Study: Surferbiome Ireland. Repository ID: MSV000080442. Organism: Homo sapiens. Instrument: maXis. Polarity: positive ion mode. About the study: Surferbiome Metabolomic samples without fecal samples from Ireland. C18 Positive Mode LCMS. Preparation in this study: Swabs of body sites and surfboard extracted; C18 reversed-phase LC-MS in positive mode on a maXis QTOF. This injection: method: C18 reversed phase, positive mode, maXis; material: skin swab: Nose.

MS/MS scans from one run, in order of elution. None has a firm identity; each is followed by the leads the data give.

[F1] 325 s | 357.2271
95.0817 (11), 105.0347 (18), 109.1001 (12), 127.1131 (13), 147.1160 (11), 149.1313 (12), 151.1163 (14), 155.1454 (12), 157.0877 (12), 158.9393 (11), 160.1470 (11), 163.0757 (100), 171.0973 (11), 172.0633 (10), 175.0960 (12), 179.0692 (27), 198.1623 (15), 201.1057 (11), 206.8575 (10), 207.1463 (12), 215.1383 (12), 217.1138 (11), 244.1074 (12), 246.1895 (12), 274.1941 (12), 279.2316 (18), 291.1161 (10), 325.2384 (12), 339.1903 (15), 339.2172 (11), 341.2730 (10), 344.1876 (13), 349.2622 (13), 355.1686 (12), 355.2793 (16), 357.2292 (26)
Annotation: Losses from the precursor: H2O to 339.2172. Ranked ion formulas (unconfirmed): C19H33O6+ 0.83. Top candidate: [M+H]+ of C19H32O6. Assuming C19H33O6+: assigned ions: 339.2172 C19H31O5+, 279.2316 C18H31O2+, 179.0692 C10H11O3+, 175.0960 C8H15O4+, 163.0757 C10H11O2+, 147.1160 C11H15+.

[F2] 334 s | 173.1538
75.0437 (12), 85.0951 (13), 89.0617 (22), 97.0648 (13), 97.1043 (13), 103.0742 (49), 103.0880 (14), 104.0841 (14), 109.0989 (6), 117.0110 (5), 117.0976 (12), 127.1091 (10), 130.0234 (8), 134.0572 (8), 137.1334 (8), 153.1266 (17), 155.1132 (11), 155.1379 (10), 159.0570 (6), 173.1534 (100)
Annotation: Ion C10H21O2+, likely [M+H]+ of C10H20O2; structure open.

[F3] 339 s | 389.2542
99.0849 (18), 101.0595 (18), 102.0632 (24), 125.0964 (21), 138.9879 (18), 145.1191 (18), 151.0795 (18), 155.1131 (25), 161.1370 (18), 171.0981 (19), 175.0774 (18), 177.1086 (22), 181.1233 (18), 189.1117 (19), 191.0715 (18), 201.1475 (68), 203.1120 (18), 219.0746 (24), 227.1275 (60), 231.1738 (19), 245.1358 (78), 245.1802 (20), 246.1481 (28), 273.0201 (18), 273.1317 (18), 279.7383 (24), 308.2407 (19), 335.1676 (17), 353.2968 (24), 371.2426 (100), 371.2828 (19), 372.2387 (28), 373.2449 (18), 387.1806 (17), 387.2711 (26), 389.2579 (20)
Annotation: Ion formula C20H37O7+; adduct and structure open. This scan alone may not settle the call. Much of the strong signal is not assigned to this ion.

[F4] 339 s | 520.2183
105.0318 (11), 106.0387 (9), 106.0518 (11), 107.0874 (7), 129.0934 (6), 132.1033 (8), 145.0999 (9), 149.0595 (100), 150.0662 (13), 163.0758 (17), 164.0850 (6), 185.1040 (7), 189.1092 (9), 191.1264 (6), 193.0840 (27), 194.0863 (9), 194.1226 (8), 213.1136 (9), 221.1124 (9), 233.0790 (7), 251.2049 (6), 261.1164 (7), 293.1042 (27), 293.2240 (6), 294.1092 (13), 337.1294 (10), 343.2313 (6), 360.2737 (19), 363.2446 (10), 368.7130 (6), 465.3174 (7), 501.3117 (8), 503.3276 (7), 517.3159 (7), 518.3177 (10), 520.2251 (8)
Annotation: Ion formula C26H34NO10+; adduct and structure open. Likely class: Benzene and substituted derivatives. This scan alone may not settle the call. Confidence 0.94.
Fragment ions: 149.0595 = C9H9O2+; 163.0758 = C10H11O2+; 293.1042 = C18H15NO3+•; 337.1294 = C17H21O7+

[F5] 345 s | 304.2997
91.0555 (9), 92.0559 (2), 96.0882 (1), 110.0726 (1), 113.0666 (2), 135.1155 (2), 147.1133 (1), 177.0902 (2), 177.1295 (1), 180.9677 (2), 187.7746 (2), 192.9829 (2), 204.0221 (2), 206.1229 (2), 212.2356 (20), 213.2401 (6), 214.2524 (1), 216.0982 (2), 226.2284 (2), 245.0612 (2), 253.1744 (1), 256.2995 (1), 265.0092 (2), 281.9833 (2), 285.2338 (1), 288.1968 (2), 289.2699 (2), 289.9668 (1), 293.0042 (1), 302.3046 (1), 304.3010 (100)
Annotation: Ion formula C21H38N+; adduct and structure open. This scan alone may not settle the call.

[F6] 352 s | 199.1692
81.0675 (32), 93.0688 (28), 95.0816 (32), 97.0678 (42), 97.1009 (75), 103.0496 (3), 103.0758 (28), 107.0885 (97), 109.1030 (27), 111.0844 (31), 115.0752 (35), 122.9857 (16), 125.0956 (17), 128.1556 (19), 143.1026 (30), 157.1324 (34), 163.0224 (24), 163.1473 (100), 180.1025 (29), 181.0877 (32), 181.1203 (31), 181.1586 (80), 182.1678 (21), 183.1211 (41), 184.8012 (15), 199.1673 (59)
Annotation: Losses from the precursor: H2O to 181.1586, 2 H2O to 163.1473. By mass alone: 103.0758 C5H11O2+, 97.1009 C7H13+.

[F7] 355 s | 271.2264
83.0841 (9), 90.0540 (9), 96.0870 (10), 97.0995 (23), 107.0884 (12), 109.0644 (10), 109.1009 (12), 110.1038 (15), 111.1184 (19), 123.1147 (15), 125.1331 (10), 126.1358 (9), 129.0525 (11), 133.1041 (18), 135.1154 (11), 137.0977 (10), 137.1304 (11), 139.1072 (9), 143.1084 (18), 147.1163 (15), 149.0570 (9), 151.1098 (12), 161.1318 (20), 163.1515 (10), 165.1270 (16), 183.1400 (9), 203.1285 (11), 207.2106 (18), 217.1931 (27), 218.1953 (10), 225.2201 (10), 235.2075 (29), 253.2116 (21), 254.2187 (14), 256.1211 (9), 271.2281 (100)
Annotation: Ion formula C16H31O3+; adduct and structure open. This scan alone may not settle the call. Much of the strong signal is not assigned to this ion.

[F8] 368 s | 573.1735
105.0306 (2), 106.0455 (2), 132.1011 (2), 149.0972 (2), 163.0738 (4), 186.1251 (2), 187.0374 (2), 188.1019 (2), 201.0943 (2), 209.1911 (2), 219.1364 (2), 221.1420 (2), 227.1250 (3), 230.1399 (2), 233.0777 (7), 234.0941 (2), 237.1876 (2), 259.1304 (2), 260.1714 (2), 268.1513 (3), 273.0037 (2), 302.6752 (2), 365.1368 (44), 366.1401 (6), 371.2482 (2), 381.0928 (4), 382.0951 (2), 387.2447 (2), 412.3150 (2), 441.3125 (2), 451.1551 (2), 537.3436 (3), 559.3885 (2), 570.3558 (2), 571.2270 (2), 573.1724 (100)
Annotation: Ion C30H30NaO10+, likely [M+Na]+ of C30H30O10; structure open. Another ion of the same compound would help confirm this. Confidence 0.87.
Fragment ions: 105.0306 = C5H6NaO+; 163.0738 = C8H12NaO2+; 187.0374 = C9H8NaO3+; 219.1364 = C12H20NaO2+; 227.1250 = C10H20NaO4+; 233.0777 = C11H14NaO4+; 259.1304 = C14H20NaO3+; 381.0928 = C19H18NaO7+; 573.1724 = precursor

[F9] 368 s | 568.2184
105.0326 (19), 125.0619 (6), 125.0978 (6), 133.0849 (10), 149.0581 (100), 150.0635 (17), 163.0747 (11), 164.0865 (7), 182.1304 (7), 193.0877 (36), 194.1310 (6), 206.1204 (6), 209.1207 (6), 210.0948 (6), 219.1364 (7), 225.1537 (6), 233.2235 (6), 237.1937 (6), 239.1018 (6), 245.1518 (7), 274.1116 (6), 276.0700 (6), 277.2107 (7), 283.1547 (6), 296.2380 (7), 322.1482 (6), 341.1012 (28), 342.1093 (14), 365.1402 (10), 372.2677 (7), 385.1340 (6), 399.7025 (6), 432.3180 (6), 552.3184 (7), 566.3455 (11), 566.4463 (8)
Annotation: Ion formula C30H34NO10+; adduct and structure open. This scan alone may not settle the call.

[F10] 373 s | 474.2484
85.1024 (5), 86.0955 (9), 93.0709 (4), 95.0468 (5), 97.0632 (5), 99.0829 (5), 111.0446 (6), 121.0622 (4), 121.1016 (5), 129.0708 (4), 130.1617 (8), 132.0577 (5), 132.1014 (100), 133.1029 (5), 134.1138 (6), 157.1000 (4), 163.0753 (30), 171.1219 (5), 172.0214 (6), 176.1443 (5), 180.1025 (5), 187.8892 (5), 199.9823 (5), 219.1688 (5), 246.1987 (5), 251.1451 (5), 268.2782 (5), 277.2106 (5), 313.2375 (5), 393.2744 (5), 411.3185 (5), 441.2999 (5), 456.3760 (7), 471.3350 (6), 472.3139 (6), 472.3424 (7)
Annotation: Ion formula probably C26H36NO7+. This scan alone may not settle the call. Confidence 0.80.
Fragment ions: 86.0955 = C5H12N+; 93.0709 = C7H9+; 111.0446 = C6H7O2+; 121.1016 = C9H13+; 129.0708 = C10H9+; 132.1014 = C6H14NO2+; 163.0753 = C10H11O2+; 176.1443 = C12H18N+; 180.1025 = C10H14NO2+

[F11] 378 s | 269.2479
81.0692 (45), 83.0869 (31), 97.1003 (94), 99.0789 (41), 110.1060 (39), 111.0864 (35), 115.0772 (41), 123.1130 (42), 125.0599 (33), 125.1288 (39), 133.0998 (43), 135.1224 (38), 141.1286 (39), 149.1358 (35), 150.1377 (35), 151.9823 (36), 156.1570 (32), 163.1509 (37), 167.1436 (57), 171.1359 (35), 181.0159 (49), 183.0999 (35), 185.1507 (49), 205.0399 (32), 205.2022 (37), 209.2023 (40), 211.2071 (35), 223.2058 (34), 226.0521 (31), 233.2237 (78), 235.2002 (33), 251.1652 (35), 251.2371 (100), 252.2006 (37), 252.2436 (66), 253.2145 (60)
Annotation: Ion formula C17H33O2+; adduct and structure open. Much of the strong signal is not assigned to this ion.

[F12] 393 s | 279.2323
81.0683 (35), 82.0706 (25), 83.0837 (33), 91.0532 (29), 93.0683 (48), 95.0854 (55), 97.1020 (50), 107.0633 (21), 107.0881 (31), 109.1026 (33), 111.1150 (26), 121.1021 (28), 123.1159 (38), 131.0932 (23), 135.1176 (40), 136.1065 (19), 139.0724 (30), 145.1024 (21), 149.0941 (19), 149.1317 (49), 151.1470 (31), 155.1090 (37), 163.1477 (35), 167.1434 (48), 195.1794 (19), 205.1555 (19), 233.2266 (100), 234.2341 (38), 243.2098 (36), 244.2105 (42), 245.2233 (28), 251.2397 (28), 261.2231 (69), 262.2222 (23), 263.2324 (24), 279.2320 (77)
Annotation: Ion formula C18H31O2+; adduct and structure open.

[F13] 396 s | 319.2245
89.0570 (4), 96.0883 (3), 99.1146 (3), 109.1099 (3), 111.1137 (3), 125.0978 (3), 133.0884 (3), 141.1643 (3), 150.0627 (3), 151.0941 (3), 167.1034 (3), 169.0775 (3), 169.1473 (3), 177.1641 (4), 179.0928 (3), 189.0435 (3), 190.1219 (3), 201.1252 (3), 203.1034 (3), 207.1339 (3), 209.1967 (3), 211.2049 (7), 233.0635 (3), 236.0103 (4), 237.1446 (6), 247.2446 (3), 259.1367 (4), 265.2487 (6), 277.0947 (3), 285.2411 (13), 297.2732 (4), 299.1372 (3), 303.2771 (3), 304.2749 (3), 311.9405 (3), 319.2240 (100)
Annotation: Ion formula probably C15H31N2O5+. This spectrum alone may not be enough to confirm it.

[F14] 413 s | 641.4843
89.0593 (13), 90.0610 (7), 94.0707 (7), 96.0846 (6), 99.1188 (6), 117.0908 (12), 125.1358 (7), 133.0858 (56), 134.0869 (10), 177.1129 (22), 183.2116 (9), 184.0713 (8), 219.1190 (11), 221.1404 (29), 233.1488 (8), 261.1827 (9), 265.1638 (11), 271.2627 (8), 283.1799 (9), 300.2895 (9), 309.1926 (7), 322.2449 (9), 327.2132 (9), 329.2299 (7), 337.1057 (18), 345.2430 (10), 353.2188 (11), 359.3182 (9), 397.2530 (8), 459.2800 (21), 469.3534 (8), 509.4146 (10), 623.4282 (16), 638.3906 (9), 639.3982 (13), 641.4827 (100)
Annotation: Ion formula probably C33H69O11+.

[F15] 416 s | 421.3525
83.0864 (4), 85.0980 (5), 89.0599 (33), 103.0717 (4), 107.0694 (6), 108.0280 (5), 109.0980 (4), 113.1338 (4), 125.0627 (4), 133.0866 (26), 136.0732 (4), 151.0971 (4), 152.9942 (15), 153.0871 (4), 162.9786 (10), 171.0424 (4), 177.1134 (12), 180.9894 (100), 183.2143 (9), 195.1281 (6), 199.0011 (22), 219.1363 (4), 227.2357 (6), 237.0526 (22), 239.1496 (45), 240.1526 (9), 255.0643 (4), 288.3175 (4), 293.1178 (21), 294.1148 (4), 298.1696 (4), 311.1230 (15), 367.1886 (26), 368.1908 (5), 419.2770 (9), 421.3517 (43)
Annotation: Ion C23H49O6+, likely [M+H]+ of C23H48O6; structure open. Much of the strong signal is not assigned to this ion.

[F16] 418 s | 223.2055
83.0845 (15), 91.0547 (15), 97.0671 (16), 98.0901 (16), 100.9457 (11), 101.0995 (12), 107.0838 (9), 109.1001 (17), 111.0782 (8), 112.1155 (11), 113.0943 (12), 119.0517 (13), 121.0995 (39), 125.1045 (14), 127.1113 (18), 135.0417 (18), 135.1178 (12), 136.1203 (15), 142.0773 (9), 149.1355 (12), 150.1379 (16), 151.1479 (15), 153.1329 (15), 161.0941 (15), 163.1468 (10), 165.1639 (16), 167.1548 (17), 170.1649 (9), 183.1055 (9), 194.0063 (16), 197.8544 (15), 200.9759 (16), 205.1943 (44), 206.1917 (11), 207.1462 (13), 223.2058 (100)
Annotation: Ion formula C15H27O+; adduct and structure open. Much of the strong signal is not assigned to this ion.
